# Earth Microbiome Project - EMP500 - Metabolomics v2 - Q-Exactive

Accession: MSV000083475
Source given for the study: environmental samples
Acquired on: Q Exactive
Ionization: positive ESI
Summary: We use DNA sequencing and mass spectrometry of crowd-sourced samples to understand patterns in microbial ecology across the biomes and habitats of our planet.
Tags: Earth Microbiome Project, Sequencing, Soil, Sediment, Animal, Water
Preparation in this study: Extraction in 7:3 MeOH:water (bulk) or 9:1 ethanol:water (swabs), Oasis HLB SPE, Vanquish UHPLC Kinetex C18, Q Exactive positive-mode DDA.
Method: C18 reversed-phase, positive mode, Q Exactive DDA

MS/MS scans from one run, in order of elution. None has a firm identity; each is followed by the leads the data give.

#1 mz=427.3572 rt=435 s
- over 50%: 69.0702 [C5H9+] 81.0702 [C6H9+] 95.0856 [C7H11+] 109.1013 [C8H13+] 111.0805 [C7H11O+] 123.1168 [C9H15+] 133.1012 [C10H13+] 149.0963 [C10H13O+] 409.3495
- 15 to 50%: 67.0546 [C5H7+] 83.0856 [C6H11+] 93.0698 [C7H9+] 97.1011 [C7H13+] 105.0700 [C8H9+] 107.0856 [C8H11+] 119.0858 [C9H11+] 121.1013 [C9H13+] 125.0960 [C8H13O+] 135.1169 [C10H15+] 137.1326 [C10H17+] 145.1011 [C11H13+] 147.1169 [C11H15+] 149.1324 [C11H17+] 159.1167 [C12H15+] 161.1329 [C12H17+] 165.0916 [C10H13O2+] 171.1166 [C13H15+] 173.1326 [C13H17+] 185.1326 [C14H17+] 199.1474 [C15H19+] 201.1633 [C15H21+] 203.1793 [C15H23+] 287.2364 [C20H31O+] 391.3391 427.3594 [precursor]
- 4 to 15%: 187.1476 [C14H19+]
-> Composition C29H47O2+; not identified further. Confidence 0.99.

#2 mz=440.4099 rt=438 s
- over 50%: 283.2635 [C18H35O2+] 340.3212 [C21H42NO2+] 440.4095 [precursor]
- 15 to 50%: 62.0605 [C2H8NO+] 69.0702 [C5H9+] 81.0700 [C6H9+] 95.0855 [C7H11+] 102.0916 [C5H12NO+] 109.1012 [C8H13+] 149.0965 [C10H13O+] 422.3069
- 4 to 15%: 57.0704 [C4H9+] 83.0858 [C6H11+] 84.0810 [C5H10N+] 85.0649 [C5H9O+] 93.0699 [C7H9+] 105.0700 [C8H9+] 107.0856 [C8H11+] 119.0854 [C9H11+] 121.1012 [C9H13+] 123.1165 [C9H15+] 133.1011 [C10H13+] 135.1166 [C10H15+] 145.1015 [C11H13+] 147.1170 [C11H15+] 149.1325 [C11H17+] 165.0912 [C10H13O2+] 173.1324 [C13H17+] 185.1320 [C14H17+] 208.1331 230.1175 236.1269 248.1289 300.2899 [C18H38NO2+] 383.2963 394.3114
-> Ion formula probably C27H54NO3+. Confidence 0.64.

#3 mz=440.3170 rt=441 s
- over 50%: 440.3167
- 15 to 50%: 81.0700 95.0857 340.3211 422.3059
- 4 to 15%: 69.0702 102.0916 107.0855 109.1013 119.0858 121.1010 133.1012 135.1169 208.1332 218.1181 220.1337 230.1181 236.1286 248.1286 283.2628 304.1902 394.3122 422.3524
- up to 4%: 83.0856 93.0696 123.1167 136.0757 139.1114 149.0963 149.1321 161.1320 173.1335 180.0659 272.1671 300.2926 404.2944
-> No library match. No formula scored well. Losses from the precursor: H2O to 422.3059, CH2O2 to 394.3122. Fragments with one fitting formula: 161.1320 C12H17+, 149.1321 C11H17+, 149.0963 C10H13O+, 139.1114 C9H15O+, 136.0757 C8H10NO+, 135.1169 C10H15+, 133.1012 C10H13+, 123.1167 C9H15+, 121.1010 C9H13+, 119.0858 C9H11+, 109.1013 C8H13+, 107.0855 C8H11+, 102.0916 C5H12NO+, 95.0857 C7H11+, 93.0696 C7H9+, 83.0856 C6H11+, 81.0700 C6H9+, 69.0702 C5H9+. Commonly read as 136.0757 (tyrosine immonium), though other structures fit.

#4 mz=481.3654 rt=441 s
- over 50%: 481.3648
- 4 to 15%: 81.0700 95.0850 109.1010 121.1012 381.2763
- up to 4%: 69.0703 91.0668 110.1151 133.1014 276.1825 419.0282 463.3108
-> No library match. Tentative formulas, best first: C25H54O6P+, score 0.62. Top candidate: [M+H]+ of C25H53O6P. Assuming C25H54O6P+: main product ions: 381.2763 C19H42O5P+, 133.1014 C10H13+, 121.1012 C9H13+, 109.1010 C8H13+, 95.0850 C7H11+, 81.0700 C6H9+, 69.0703 C5H9+.

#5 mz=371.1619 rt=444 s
- over 50%: 371.1622 [precursor]
- 15 to 50%: 95.0856 [C7H11+] 97.0648 [C6H9O+] 109.0651 [C7H9O+]
- 4 to 15%: 67.0546 [C5H7+] 74.0605 81.0702 [C6H9+] 99.0804 [C6H11O+] 109.1014 [C8H13+] 119.0856 [C9H11+] 121.1013 [C9H13+] 133.1015 [C10H13+] 135.1169 [C10H15+] 163.1483 [C12H19+] 173.1343 225.8270 325.2070 366.0742
- up to 4%: 57.0052
-> Likely formula C23H24O3 ([M+Na]+, ion C23H24NaO3+). This ion alone may not settle the call. Confidence 0.74.

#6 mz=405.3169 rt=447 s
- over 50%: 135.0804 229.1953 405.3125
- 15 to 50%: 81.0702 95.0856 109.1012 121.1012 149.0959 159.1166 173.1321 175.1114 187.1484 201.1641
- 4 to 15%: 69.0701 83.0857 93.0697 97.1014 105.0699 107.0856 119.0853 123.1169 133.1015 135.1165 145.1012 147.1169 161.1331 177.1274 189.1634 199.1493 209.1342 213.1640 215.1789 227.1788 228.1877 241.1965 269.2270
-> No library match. No formula scored well. Fragments with one fitting formula: 173.1321 C13H17+, 159.1166 C12H15+, 149.0959 C10H13O+, 147.1169 C11H15+, 145.1012 C11H13+, 135.1165 C10H15+, 135.0804 C9H11O+, 133.1015 C10H13+, 123.1169 C9H15+, 121.1012 C9H13+, 119.0853 C9H11+, 109.1012 C8H13+, 107.0856 C8H11+, 105.0699 C8H9+, 97.1014 C7H13+, 95.0856 C7H11+, 93.0697 C7H9+, 83.0857 C6H11+, 81.0702 C6H9+, 69.0701 C5H9+.

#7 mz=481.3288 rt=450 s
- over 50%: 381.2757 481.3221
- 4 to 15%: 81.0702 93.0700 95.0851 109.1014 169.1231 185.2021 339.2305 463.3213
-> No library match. Tentative formulas, best first: C24H50O7P+, score 0.76; C29H46NaO4+, score 0.18. Top candidate: [M+H]+ of C24H49O7P. Assuming C24H50O7P+: main product ions: 381.2757 C19H42O5P+, 339.2305 C16H36O5P+, 169.1231 C10H17O2+, 109.1014 C8H13+, 95.0851 C7H11+, 93.0700 C7H9+, 81.0702 C6H9+.

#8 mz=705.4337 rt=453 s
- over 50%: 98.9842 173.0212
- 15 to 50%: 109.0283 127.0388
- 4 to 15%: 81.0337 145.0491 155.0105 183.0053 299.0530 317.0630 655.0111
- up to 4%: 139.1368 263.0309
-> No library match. Tentative formulas, best first: C36H66O11P+, score 0.49; C41H62NaO8+, score 0.12. Fragments with one fitting formula: 127.0388 C6H7O3+, 109.0283 C6H5O2+.

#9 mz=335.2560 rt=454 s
- over 50%: 335.2556 [precursor]
- 4 to 15%: 67.0546 [C5H7+] 81.0701 [C6H9+] 95.0856 [C7H11+] 98.9840 127.0387 173.0205 207.1732
- up to 4%: 69.0701 [C5H9+] 93.0699 [C7H9+] 109.1012 [C8H13+]
-> Composition C19H36NaO3+; not identified further. This ion alone may not settle the call. Confidence 0.91.

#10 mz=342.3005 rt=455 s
- over 50%: 72.0811 [C4H10N+] 118.0862 [C5H12NO2+]
- 15 to 50%: 86.0965 [C5H12N+] 132.1019 [C6H14NO2+]
- 4 to 15%: 55.0547 [C4H7+] 57.0703 [C4H9+] 69.0702 [C5H9+] 71.0858 [C5H11+] 95.0855 [C7H11+] 296.2946 [C19H38NO+]
- up to 4%: 81.0702 109.1015
-> Tentatively 2-(pentadecanoylamino)pentanoic acid, CCCCCCCCCCCCCCC(=O)NC(CCC)C(=O)O or a related isomer (C20H39NO3, [M+H]+). Likely class: Carboxylic acids and derivatives. Confidence 0.52.
Structure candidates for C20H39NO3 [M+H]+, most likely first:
  0.35 2-(pentadecanoylamino)pentanoic acid, CCCCCCCCCCCCCCC(=O)NC(CCC)C(=O)O
  0.65 none of these

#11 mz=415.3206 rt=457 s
- over 50%: 97.0648 [C6H9O+] 109.0648 [C7H9O+]
- 15 to 50%: 95.0855 [C7H11+] 109.1012 [C8H13+] 119.0855 [C9H11+] 397.3057 415.3195 [precursor]
- 4 to 15%: 69.0701 [C5H9+] 81.0699 [C6H9+] 83.0491 [C5H7O+] 93.0701 [C7H9+] 97.1009 [C7H13+] 107.0856 [C8H11+] 121.1010 [C9H13+] 123.0802 [C8H11O+] 123.1167 [C9H15+] 133.1013 [C10H13+] 135.1168 [C10H15+] 145.1009 [C11H13+] 147.1170 [C11H15+] 149.1327 [C11H17+] 159.1171 [C12H15+] 161.1321 [C12H17+] 163.1116 [C11H15O+] 175.1478 [C13H19+] 177.1275 [C12H17O+] 187.1474 [C14H19+] 351.3050 [C26H39+] 369.3152 [C26H41O+] 379.2945 397.3471
- up to 4%: 173.1324 185.1330 201.1630 253.1960 255.2110
-> Tentatively Delta4-dafachronate, CC(CCCC(C)C1CCC2C3CCC4=CC(=O)CCC4(C)C3CCC12C)C(=O)O or a related isomer (C27H42O3, [M+H]+). Likely class: Steroids and steroid derivatives. Confidence 0.51.
Structure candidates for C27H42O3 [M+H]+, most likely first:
  0.35 Delta4-dafachronate, CC(CCCC(C)C1CCC2C3CCC4=CC(=O)CCC4(C)C3CCC12C)C(=O)O
  0.05 CC(C)CCCC(C(=O)O)C1CCC2C3CCC4=CC(=O)CCC4(C)C3CCC12C (in silico)
  0.60 none of these

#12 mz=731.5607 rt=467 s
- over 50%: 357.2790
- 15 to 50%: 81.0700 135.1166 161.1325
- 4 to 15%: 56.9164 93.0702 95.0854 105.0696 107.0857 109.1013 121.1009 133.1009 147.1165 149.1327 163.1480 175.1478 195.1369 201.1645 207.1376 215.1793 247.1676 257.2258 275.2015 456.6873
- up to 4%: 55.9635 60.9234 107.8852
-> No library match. Tentative formulas, best first: C48H75O5+, score 0.65. Top candidate: [M+H]+ of C48H74O5. Assuming C48H75O5+: fragments: 357.2790 C24H37O2+, 275.2015 C18H27O2+, 257.2258 C19H29+, 215.1793 C16H23+, 207.1376 C13H19O2+, 201.1645 C15H21+, 195.1369 C12H19O2+, 175.1478 C13H19+, 163.1480 C12H19+, 161.1325 C12H17+, 149.1327 C11H17+, 147.1165 C11H15+, 135.1166 C10H15+, 133.1009 C10H13+, 121.1009 C9H13+, 109.1013 C8H13+, 107.0857 C8H11+, 105.0696 C8H9+, 95.0854 C7H11+, 93.0702 C7H9+, 81.0700 C6H9+.

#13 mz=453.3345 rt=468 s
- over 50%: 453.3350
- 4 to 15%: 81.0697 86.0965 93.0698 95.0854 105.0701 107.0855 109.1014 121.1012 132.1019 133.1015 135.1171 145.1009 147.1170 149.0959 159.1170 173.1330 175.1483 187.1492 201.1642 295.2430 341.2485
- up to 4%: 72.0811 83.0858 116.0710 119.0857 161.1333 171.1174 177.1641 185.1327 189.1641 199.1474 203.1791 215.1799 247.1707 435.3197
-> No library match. No formula scored well. Fragments with one fitting formula: 173.1330 C13H17+, 171.1174 C13H15+, 159.1170 C12H15+, 149.0959 C10H13O+, 147.1170 C11H15+, 145.1009 C11H13+, 135.1171 C10H15+, 133.1015 C10H13+, 132.1019 C6H14NO2+, 121.1012 C9H13+, 119.0857 C9H11+, 116.0710 C5H10NO2+, 109.1014 C8H13+, 107.0855 C8H11+, 105.0701 C8H9+, 95.0854 C7H11+, 93.0698 C7H9+, 86.0965 C5H12N+, 83.0858 C6H11+, 81.0697 C6H9+, 72.0811 C4H10N+. Commonly read as 86.0965 (leucine or isoleucine immonium), though other structures fit.

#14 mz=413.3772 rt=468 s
- over 50%: 149.0961 [C10H13O+] 175.1118 [C12H15O+] 189.1273 [C13H17O+]
- 15 to 50%: 69.0702 [C5H9+] 203.1432 [C14H19O+]
- 4 to 15%: 57.0704 [C4H9+] 71.0859 [C5H11+] 81.0701 [C6H9+] 83.0858 [C6H11+] 93.0701 [C7H9+] 95.0855 [C7H11+] 97.1013 [C7H13+] 107.0855 [C8H11+] 109.1013 [C8H13+] 111.0804 [C7H11O+] 119.0857 [C9H11+] 121.1010 [C9H13+] 123.1168 [C9H15+] 133.1012 [C10H13+] 147.1167 [C11H15+] 149.1328 [C11H17+] 151.0753 161.0963 [C11H13O+] 161.1325 [C12H17+] 174.1038 191.1070 217.1584 [C15H21O+] 395.3333
- up to 4%: 55.0548 105.0698 131.0856 135.1169 159.1172 165.0910 175.1479 177.0909
-> Tentatively alpha-Tocopherol, Cc1c(C)c2c(c(C)c1O)CCC(C)(CCCC(C)CCCC(C)CCCC(C)C)O2 or a related isomer (C29H50O2, [M+H-H2O]+). Likely class: Prenol lipids. Confidence 0.58.
Structure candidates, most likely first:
  0.58 alpha-Tocopherol, Cc1c(C)c2c(c(C)c1O)CCC(C)(CCCC(C)CCCC(C)CCCC(C)C)O2 as [M+H-H2O]+
  0.04 2,5,7,8-tetramethyl-2-(4,8,12-trimethyltridecyl)chromene, Cc1cc(C)c2c(c1C)OC(C)(CCCC(C)CCCC(C)CCCC(C)C)C=C2 as [M+H]+ (in silico)
  0.03 2-hexadecyl-2,5,7,8-tetramethyl-3,4-dihydrochromen-6-ol, CCCCCCCCCCCCCCCCC1(C)CCc2c(C)c(O)c(C)c(C)c2O1 as [M+H-H2O]+
  0.03 Cc1cc(C)c2c(c1C)OC(C)(CCCC(C)CCCC(C)CCCC(C)C)C(O)C2 as [M+H-H2O]+
  0.03 Cc1c(C)c2c(c(C)c1O)CC(C)(CCCC(C)CCCC(C)CCCC(C)C)OC2 as [M+H-H2O]+
  0.29 none of these

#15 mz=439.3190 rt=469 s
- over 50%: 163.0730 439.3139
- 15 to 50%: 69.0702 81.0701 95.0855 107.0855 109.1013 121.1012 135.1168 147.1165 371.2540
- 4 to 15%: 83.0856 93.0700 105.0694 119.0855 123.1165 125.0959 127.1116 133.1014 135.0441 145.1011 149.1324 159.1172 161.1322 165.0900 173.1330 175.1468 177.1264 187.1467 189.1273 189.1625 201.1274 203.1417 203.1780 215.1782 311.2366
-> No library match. No formula scored well. Fragments with one fitting formula: 173.1330 C13H17+, 161.1322 C12H17+, 159.1172 C12H15+, 149.1324 C11H17+, 147.1165 C11H15+, 145.1011 C11H13+, 135.1168 C10H15+, 133.1014 C10H13+, 127.1116 C8H15O+, 125.0959 C8H13O+, 123.1165 C9H15+, 121.1012 C9H13+, 119.0855 C9H11+, 109.1013 C8H13+, 107.0855 C8H11+, 105.0694 C8H9+, 95.0855 C7H11+, 93.0700 C7H9+, 83.0856 C6H11+, 81.0701 C6H9+, 69.0702 C5H9+.

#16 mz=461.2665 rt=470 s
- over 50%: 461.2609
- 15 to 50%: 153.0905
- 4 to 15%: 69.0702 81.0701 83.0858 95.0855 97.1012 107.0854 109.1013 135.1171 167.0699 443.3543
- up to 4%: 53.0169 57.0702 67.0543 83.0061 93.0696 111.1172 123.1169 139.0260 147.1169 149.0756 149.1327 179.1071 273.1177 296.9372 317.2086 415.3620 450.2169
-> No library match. Tentative formulas, best first: C23H42O7P+, score 0.58; C28H38NaO4+, score 0.09. Top candidate: [M+H]+ of C23H41O7P. Assuming C23H42O7P+: assigned ions: 179.1071 C11H15O2+, 167.0699 C9H11O3+, 153.0905 C9H13O2+, 149.1327 C11H17+, 147.1169 C11H15+, 135.1171 C10H15+, 123.1169 C9H15+, 111.1172 C8H15+, 109.1013 C8H13+, 107.0854 C8H11+, 97.1012 C7H13+, 95.0855 C7H11+, 93.0696 C7H9+, 83.0858 C6H11+, 81.0701 C6H9+, 69.0702 C5H9+, 67.0543 C5H7+, 57.0702 C4H9+.
